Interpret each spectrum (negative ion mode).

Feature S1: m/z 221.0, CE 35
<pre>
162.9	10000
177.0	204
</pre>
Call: Composition C8H5Cl2O3-; not identified further. What was isolated is the M+2 isotope of that ion. RT 48.1 min.

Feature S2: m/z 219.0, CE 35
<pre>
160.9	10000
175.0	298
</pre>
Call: Composition C8H5Cl2O3-; not identified further. A better scan would help confirm this. RT 48.1 min.

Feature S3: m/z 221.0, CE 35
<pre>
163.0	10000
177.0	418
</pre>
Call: Ion formula probably C8H5Cl2O3-. What was isolated is the M+2 isotope of that ion. RT 48.2 min.

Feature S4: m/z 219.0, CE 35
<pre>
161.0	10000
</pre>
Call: Ion formula probably C8H5Cl2O3-. A better scan would help confirm this. RT 48.2 min.

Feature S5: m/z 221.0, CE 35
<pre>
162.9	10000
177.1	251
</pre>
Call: Composition C8H5Cl2O3-; not identified further. What was isolated is the M+2 isotope of that ion. RT 48.2 min.

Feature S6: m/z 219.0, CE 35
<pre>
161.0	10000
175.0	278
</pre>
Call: Ion formula probably C8H5Cl2O3-. RT 48.2 min.

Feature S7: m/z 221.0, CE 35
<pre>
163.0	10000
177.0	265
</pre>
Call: Ion formula probably C8H5Cl2O3-. What was isolated is the M+2 isotope of that ion. RT 48.2 min.

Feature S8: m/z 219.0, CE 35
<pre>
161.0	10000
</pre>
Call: Ion formula probably C8H5Cl2O3-. RT 48.2 min.

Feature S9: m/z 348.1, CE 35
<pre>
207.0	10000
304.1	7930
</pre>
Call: [M-H]- of C16H19N3O4S; a weak lead is Ampicillin, CC1(C)SC2C(NC(=O)C(N)c3ccccc3)C(=O)N2C1C(=O)O or something close to it. A better scan would help confirm this. (p = 0.56). RT 48.2 min.
Structure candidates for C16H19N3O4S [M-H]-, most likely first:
- Ampicillin, CC1(C)SC2C(NC(=O)C(N)c3ccccc3)C(=O)N2C1C(=O)O: 0.56
- CC1(C)SC2CN(NC(=O)Cc3ccccc3)C(=O)N2C1C(=O)O: 0.06
- Penicillin T, CC1(C)SC2C(NC(=O)Cc3ccc(N)cc3)C(=O)N2C1C(=O)O: 0.06
- cephradine, CC1=C(C(=O)O)N2C(=O)C(NC(=O)C(N)C3=CCC=CC3)C2SC1: 0.04
- none of these: 0.28

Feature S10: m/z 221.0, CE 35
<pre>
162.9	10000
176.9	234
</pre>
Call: Ion formula probably C8H5Cl2O3-. What was isolated is the M+2 isotope of that ion. RT 48.3 min.

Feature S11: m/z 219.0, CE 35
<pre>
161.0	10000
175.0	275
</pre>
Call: Ion formula probably C8H5Cl2O3-. A better scan would help confirm this. RT 48.3 min.

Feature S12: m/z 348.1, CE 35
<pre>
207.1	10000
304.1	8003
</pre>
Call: Ion formula probably C16H18N3O4S-. A better scan would help confirm this. RT 48.3 min.

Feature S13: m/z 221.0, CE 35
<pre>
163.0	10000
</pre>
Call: Ion formula probably C8H5Cl2O3-. What was isolated is the M+2 isotope of that ion. RT 48.3 min.

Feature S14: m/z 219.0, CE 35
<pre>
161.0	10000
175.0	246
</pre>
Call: Ion formula probably C8H5Cl2O3-. RT 48.3 min.

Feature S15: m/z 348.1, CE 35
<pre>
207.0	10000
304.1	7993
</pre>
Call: [M-H]- of C16H19N3O4S; a weak lead is Ampicillin, CC1(C)SC2C(NC(=O)C(N)c3ccccc3)C(=O)N2C1C(=O)O or something close to it. A better scan would help confirm this. (p = 0.68). RT 48.3 min.
Structure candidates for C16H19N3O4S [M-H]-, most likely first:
- Ampicillin, CC1(C)SC2C(NC(=O)C(N)c3ccccc3)C(=O)N2C1C(=O)O: 0.68
- Penicillin T, CC1(C)SC2C(NC(=O)Cc3ccc(N)cc3)C(=O)N2C1C(=O)O: 0.03
- none of these: 0.29

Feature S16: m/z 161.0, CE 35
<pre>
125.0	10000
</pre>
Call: Ion formula probably C6H3Cl2O-. Possibly formed in the source. RT 48.3 min.

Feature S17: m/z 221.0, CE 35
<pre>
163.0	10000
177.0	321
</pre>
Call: Ion formula probably C8H5Cl2O3-. What was isolated is the M+2 isotope of that ion. RT 48.3 min.

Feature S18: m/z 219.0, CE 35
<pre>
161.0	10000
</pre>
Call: Ion formula probably C8H5Cl2O3-. RT 48.3 min.

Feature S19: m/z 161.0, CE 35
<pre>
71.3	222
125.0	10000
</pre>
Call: Composition C6H3Cl2O-; not identified further. Possibly formed in the source. RT 48.3 min.

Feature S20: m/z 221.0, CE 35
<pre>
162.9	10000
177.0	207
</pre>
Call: Composition C8H5Cl2O3-; not identified further. What was isolated is the M+2 isotope of that ion. RT 48.3 min.

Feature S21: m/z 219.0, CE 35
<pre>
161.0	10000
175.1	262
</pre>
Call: Composition C8H5Cl2O3-; not identified further. A better scan would help confirm this. RT 48.4 min.

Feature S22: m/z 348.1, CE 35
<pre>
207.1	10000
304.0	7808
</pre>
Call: [M-H]- of C16H19N3O4S; a weak lead is Ampicillin, CC1(C)SC2C(NC(=O)C(N)c3ccccc3)C(=O)N2C1C(=O)O or something close to it. A better scan would help confirm this. (p = 0.68). RT 48.4 min.
Structure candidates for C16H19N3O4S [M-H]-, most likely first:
- Ampicillin, CC1(C)SC2C(NC(=O)C(N)c3ccccc3)C(=O)N2C1C(=O)O: 0.68
- Penicillin T, CC1(C)SC2C(NC(=O)Cc3ccc(N)cc3)C(=O)N2C1C(=O)O: 0.03
- none of these: 0.29

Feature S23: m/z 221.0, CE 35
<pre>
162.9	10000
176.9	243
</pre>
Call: Composition C8H5Cl2O3-; not identified further. What was isolated is the M+2 isotope of that ion. RT 48.4 min.

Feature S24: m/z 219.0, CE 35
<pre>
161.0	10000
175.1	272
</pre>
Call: Ion formula probably C8H5Cl2O3-. A better scan would help confirm this. RT 48.4 min.

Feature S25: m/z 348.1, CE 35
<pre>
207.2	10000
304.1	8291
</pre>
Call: Ion formula probably C16H18N3O4S-. A better scan would help confirm this. RT 48.4 min.

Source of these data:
Listed for the study as a whole: Jatropha curcas, blank sample
MS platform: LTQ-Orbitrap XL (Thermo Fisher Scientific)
Sample metadata: tissue: fruit; isolate: KDRI2022_SE15_JC0001; organism: Jatropha curcas
Data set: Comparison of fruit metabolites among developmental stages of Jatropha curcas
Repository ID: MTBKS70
